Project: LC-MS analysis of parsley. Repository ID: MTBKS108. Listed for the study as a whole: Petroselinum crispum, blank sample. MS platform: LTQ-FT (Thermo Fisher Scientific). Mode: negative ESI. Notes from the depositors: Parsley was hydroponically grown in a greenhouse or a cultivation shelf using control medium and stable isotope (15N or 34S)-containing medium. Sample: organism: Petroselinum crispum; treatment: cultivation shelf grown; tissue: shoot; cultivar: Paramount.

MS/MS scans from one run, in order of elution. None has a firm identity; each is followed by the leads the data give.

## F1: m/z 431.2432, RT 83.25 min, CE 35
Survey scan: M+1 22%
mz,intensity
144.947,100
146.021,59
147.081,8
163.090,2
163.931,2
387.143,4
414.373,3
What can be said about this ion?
Ion formula C25H35O6-; adduct and structure open. A better scan would help confirm this. Much of the strong signal is not assigned to this ion.

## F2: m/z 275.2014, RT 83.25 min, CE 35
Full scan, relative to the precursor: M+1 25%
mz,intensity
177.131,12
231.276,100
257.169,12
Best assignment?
Ion formula C18H27O2-; adduct and structure open. A better scan would help confirm this. Much of the strong signal is not assigned to this ion.

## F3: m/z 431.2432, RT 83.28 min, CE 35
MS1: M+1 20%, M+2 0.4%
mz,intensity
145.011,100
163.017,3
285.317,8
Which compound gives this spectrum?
Ion formula C25H35O6-; adduct and structure open. A better scan would help confirm this. Much of the strong signal is not assigned to this ion.

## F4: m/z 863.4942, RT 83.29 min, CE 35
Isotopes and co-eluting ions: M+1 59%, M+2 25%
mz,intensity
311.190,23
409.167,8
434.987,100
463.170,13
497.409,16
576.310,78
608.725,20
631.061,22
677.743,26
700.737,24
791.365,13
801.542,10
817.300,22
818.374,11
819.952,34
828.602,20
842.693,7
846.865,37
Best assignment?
Tentative composition C50H71O12-. This ion alone may not settle the call. Much of the strong signal is not assigned to this ion.

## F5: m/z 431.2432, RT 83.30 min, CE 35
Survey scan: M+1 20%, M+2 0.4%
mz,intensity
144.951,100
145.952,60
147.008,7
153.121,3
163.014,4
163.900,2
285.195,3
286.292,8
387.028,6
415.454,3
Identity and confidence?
Ion formula C25H35O6-; adduct and structure open. A better scan would help confirm this. Much of the strong signal is not assigned to this ion.

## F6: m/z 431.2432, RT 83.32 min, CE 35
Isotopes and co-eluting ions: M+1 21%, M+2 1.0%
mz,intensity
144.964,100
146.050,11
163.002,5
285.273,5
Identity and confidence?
Ion formula C25H35O6-; adduct and structure open. A better scan would help confirm this. Much of the strong signal is not assigned to this ion.

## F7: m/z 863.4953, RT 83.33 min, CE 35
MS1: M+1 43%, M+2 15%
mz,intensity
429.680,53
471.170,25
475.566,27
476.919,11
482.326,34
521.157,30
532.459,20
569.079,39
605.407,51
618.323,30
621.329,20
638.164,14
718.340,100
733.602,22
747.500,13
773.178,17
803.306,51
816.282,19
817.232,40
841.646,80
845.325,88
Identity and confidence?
Tentative composition C50H71O12-. This ion alone may not settle the call. Much of the strong signal is not assigned to this ion.

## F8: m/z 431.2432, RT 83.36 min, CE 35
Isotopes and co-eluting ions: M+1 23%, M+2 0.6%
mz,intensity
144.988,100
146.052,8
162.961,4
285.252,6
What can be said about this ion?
Ion formula C25H35O6-; adduct and structure open. A better scan would help confirm this. Much of the strong signal is not assigned to this ion.
